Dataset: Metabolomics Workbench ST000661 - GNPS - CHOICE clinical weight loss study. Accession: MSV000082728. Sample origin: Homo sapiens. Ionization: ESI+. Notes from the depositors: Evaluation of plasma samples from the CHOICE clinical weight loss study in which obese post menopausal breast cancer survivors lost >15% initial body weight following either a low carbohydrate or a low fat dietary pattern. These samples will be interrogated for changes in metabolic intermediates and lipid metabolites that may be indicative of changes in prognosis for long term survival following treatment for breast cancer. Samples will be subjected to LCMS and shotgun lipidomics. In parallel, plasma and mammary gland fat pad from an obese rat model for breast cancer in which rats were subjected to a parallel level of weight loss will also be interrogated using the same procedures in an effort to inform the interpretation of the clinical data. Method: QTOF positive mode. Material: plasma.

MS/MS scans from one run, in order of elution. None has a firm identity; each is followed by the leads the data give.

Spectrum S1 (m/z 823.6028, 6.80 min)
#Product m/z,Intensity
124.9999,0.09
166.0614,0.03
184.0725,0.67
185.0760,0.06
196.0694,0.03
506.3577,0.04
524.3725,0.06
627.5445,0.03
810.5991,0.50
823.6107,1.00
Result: Ion formula probably C47H85NO8P+.

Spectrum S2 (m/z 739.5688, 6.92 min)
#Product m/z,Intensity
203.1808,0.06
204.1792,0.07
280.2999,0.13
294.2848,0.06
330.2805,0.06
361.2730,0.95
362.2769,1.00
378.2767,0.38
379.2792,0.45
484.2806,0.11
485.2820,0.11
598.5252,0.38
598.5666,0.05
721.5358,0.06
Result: Ion formula probably C40H81N2NaO6P+. This ion alone may not settle the call.
Peak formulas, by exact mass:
  203.1808 C15H23+
  280.2999 C19H38N+
  330.2805 C22H36NO+
  484.2806 C23H44NNaO6P+

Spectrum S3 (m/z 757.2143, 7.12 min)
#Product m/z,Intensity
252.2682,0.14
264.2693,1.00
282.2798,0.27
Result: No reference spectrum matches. Ranked ion formulas (unconfirmed): C28H41N2O22+ 0.10.

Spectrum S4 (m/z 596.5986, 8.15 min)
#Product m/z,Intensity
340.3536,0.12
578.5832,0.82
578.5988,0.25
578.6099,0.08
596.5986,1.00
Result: Ion formula probably C38H78NO3+. This ion alone may not settle the call.

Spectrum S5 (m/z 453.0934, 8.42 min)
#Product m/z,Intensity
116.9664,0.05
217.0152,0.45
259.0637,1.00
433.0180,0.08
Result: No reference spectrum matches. Ranked ion formulas (unconfirmed): C14H23N4O9P2+ 0.09.

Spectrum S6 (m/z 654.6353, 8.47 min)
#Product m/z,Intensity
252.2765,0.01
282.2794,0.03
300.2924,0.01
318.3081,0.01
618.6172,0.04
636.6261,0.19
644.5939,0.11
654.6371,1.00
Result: Ion formula probably C41H84NO4+. This scan alone may not settle the call.

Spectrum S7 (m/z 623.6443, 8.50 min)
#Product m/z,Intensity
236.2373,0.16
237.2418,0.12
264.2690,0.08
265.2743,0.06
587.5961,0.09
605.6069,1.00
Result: Ion formula probably C40H83N2O2+. This ion alone may not settle the call.

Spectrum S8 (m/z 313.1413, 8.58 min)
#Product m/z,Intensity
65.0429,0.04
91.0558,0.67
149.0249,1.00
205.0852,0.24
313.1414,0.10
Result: Ion formula probably C19H21O4+. This scan alone may not settle the call. Much of the strong signal is not assigned to this ion.

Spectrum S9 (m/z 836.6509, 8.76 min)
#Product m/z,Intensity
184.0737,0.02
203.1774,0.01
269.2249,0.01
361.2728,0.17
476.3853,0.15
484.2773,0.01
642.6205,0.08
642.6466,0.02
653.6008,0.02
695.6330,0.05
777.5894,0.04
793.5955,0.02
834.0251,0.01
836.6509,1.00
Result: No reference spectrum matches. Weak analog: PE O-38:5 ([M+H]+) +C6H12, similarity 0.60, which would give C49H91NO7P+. No confident formula. Neutral losses: C2H8NO4P to 695.6330.

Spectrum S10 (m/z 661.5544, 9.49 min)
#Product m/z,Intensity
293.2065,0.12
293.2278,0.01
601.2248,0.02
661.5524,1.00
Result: Ion formula probably C43H74NaO3+. This ion alone may not settle the call.

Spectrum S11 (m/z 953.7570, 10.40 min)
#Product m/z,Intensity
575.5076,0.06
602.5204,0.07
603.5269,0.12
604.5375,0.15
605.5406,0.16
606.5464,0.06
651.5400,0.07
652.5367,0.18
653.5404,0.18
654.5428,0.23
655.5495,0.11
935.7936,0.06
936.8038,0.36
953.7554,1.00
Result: Composition C61H102NaO6+; not identified further. This scan alone may not settle the call.

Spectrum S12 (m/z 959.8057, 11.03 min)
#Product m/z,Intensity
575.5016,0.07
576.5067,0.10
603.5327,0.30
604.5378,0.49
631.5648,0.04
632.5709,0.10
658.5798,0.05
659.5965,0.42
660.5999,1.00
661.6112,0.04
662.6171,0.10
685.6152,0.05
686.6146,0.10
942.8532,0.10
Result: Ion formula probably C61H108NaO6+. This ion alone may not settle the call.

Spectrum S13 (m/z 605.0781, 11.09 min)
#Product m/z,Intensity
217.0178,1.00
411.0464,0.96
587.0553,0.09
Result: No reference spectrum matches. Ranked ion formulas (unconfirmed): C18H27N2O17P2+ 0.10.

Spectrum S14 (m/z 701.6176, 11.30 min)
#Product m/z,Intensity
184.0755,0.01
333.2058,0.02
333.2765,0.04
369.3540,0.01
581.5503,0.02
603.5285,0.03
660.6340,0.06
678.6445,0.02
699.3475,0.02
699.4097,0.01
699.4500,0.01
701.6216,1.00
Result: Ion formula probably C47H82NaO2+. This ion alone may not settle the call.

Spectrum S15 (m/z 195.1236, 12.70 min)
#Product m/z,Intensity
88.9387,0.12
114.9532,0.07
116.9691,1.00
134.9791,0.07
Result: Reads as inorganic or metal-containing ion.
